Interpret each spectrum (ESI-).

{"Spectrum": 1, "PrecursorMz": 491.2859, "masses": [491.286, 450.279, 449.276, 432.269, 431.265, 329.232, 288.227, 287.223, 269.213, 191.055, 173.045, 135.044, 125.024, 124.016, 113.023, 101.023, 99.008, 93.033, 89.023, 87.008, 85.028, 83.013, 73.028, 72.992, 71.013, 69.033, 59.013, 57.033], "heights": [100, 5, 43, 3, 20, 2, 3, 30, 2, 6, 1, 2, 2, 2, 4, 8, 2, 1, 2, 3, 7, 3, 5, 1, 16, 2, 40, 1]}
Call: Ion formula probably C24H43O10-. The call may need more than this one scan. CE 27.5.
Peaks: 125.024 C6H5O3-; 269.213 C16H29O3-; 287.223 C16H31O4-; 431.265 C22H39O8-; 449.276 C22H41O9-; 491.286 precursor

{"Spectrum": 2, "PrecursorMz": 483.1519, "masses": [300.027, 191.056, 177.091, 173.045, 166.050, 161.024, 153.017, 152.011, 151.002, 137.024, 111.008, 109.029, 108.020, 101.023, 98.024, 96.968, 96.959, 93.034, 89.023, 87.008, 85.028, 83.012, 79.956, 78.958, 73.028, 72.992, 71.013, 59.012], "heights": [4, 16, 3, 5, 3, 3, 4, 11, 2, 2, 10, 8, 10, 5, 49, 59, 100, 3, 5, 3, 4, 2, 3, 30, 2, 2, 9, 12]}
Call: Small ions: 109.029 C6H5O2-, 108.020 C4H2N3O-. CE 27.5.

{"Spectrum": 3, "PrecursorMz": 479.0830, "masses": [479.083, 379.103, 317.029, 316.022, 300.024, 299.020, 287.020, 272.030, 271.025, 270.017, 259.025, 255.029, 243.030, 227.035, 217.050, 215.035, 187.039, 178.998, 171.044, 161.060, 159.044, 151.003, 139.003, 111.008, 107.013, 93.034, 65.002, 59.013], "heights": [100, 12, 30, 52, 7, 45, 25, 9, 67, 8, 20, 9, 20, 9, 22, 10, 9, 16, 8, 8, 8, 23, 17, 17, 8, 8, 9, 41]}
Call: [M-H]- of C21H20O13; probably Myricetin-3-O-galactoside, O=c1c(OC2OC(CO)C(O)C(O)C2O)c(-c2cc(O)c(O)c(O)c2)oc2cc(O)cc(O)c12 or a near isomer. Likely class: Flavonoids. CE 27.5.
Peaks: 171.044 C11H7O2-; 215.035 C12H7O4-; 217.050 C12H9O4-; 227.035 C13H7O4-; 243.030 C13H7O5-; 259.025 C13H7O6-; 316.022 C15H8O8-•; 379.103 C18H19O9-; 479.083 precursor

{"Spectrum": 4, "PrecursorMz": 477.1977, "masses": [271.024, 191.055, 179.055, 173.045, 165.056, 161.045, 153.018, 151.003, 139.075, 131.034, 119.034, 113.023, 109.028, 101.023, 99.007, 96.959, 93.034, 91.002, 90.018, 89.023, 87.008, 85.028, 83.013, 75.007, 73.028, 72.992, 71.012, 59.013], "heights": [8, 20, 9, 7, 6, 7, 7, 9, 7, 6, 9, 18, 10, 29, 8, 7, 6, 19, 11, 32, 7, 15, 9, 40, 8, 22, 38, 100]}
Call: Ion C21H33O12-, likely [M-H]- of C21H34O12; structure open. CE 27.5.

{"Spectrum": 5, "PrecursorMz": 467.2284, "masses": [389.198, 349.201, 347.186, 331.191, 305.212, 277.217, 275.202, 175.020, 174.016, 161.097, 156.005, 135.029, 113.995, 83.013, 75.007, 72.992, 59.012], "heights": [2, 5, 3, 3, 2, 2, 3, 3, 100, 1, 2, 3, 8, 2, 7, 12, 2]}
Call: Ion formula probably C24H35O9-. CE 27.5.

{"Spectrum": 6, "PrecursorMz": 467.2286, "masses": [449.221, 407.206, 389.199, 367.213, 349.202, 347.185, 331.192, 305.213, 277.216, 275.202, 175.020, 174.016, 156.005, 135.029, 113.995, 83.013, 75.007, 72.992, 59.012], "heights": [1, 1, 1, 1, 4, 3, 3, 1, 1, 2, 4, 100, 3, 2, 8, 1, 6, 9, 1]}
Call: Ion formula probably C24H35O9-. CE 27.5.

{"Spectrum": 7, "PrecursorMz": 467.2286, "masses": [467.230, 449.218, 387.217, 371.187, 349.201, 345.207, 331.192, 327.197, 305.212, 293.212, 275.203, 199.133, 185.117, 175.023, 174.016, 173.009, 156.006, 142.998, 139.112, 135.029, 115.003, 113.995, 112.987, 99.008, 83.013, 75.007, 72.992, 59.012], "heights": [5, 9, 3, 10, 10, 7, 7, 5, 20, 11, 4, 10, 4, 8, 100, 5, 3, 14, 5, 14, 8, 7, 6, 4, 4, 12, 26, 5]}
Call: Ion C24H35O9-, likely [M-H]- of C24H36O9; structure open. CE 27.5.

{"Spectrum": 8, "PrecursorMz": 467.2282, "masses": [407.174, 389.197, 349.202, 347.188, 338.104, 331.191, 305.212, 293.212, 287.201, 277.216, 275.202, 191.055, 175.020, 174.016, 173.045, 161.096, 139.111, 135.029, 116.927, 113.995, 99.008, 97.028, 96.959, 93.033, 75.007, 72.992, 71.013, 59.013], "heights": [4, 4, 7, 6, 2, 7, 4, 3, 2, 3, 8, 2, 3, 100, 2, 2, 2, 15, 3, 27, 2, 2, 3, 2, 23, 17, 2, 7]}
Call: Ion formula probably C24H35O9-. CE 27.5.

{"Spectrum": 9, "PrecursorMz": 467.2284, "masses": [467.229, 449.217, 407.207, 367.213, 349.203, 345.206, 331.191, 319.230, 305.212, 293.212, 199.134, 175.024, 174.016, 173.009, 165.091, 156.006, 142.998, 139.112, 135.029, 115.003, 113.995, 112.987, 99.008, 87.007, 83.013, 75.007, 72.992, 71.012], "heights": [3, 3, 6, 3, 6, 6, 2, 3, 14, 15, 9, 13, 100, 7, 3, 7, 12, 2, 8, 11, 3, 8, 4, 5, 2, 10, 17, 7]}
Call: Ion C24H35O9-, likely [M-H]- of C24H36O9; structure open. CE 27.5.

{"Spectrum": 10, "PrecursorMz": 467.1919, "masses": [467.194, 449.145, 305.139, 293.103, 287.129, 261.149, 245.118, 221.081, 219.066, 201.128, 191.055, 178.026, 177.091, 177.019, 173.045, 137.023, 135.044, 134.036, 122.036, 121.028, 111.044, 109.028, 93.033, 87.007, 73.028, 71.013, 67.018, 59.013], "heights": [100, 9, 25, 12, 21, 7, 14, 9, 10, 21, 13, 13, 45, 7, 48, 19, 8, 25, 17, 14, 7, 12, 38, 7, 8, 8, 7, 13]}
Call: Reads as magnesium adduct ion (MgC17H35N2O9S-). CE 27.5.

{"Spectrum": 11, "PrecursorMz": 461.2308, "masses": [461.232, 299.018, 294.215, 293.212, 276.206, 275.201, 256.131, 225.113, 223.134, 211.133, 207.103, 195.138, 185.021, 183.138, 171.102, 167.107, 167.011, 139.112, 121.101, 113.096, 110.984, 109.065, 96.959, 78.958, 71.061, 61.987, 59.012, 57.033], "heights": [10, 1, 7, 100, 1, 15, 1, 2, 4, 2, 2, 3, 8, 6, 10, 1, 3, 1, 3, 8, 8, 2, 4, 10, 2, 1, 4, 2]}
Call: Ion C22H38O8P-, likely [M-H]- of C22H39O8P; structure open. Likely class: Glycerophospholipids. CE 27.5.
Peaks: 171.102 C9H15O3-; 183.138 C11H19O2-; 275.201 C18H27O2-; 293.212 C18H29O3-; 461.232 precursor
Chance of each structure for C22H39O8P [M-H]-: CCC=CCC1OC1CC=CCCCCCCCC(=O)OCC(O)COP(=O)(O)OC (in silico) (0.15); CCCCCC(=O)C=CC=CCCCCCCCC(=O)OCC(O)COP(=O)(O)OC (in silico) (0.07); none of these (0.78)

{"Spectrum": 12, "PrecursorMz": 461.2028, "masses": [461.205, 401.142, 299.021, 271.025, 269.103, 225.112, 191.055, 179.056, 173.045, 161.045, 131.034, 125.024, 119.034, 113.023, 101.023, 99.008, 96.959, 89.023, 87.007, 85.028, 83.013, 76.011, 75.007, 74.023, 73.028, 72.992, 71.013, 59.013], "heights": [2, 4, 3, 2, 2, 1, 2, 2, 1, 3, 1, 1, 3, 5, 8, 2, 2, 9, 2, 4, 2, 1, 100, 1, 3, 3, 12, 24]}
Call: The ion is C21H33O11-. CE 27.5.

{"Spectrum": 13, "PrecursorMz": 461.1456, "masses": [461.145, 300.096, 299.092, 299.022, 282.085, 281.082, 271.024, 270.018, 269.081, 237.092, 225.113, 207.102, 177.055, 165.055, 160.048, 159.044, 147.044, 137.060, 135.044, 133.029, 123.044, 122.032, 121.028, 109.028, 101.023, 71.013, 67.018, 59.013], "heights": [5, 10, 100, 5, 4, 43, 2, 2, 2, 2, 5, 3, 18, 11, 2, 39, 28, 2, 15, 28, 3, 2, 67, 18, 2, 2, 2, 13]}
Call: Neutral losses: C6H10O5 to 299.092, C6H12O6 to 281.082. CE 27.5.

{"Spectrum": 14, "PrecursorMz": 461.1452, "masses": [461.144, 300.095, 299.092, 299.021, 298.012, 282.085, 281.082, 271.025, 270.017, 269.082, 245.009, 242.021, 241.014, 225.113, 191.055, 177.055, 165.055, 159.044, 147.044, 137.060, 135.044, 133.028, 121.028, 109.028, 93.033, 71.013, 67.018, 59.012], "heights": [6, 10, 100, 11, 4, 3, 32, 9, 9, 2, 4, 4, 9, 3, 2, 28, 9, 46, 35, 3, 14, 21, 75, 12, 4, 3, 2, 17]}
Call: Neutral losses: C6H10O5 to 299.092, C6H12O6 to 281.082. CE 27.5.

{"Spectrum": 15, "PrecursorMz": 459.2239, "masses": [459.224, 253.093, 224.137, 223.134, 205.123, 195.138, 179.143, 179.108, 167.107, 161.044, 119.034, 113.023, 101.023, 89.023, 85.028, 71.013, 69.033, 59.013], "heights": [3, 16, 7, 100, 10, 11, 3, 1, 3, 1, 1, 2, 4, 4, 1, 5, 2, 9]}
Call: Ion C22H35O10-, likely [M-H]- of C22H36O10; structure open. CE 27.5.
Peaks: 195.138 C12H19O2-; 205.123 C13H17O2-; 223.134 C13H19O3-; 253.093 C9H17O8-; 459.224 precursor

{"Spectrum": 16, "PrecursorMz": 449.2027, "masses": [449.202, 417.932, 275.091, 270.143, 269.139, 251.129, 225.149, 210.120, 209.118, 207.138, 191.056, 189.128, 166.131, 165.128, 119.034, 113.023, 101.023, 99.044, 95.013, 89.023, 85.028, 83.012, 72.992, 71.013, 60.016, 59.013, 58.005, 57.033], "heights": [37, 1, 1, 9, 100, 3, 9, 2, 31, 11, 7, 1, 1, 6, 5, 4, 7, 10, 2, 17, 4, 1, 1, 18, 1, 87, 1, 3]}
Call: Ion formula probably C20H33O11-. The call may need more than this one scan. CE 27.5.

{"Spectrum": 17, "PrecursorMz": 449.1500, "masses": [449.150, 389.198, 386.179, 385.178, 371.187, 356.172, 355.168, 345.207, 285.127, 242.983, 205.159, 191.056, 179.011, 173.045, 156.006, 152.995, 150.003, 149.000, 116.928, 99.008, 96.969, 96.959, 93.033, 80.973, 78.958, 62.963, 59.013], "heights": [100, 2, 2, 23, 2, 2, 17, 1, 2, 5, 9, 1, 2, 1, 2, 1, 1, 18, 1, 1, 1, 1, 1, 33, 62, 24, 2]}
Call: Ion C19H31O8P2-, likely [M-H]- of C19H32O8P2; structure open. CE 27.5.

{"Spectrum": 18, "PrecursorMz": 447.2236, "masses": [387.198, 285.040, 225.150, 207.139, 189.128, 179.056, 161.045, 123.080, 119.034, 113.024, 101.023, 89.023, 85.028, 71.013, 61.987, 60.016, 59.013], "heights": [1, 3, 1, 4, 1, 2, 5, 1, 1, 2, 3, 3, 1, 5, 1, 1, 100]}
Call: Ion formula probably C21H35O10-. The call may need more than this one scan. CE 27.5.

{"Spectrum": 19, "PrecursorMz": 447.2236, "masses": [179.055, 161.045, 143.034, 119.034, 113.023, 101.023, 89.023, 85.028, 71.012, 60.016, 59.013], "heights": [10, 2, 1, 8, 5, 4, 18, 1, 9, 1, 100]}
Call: Ion formula probably C21H35O10-. The call may need more than this one scan. CE 27.5.

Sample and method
Source given for the study: Morus alba
Mass spectrometer: Q Exactive
Data set: Reference metabolome of Morus alba, several tissues, redundant spectra removed
